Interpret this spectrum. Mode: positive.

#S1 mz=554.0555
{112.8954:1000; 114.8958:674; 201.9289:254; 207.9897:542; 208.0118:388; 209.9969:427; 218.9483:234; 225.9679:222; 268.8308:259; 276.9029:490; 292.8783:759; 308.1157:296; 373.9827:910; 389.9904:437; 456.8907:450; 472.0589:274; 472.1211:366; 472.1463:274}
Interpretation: Likely inorganic or metal-containing ion. Estimated probability 0.65. Eluted at 0.4 min.

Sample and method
Sample origin: Mus musculus
Study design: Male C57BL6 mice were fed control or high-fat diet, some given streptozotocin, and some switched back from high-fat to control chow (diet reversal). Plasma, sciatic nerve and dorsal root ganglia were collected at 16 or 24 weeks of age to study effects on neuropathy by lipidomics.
Strain: C57BL/6
Material: dorsal root ganglia
Time: 16 weeks of age
Treatment: control diet
Data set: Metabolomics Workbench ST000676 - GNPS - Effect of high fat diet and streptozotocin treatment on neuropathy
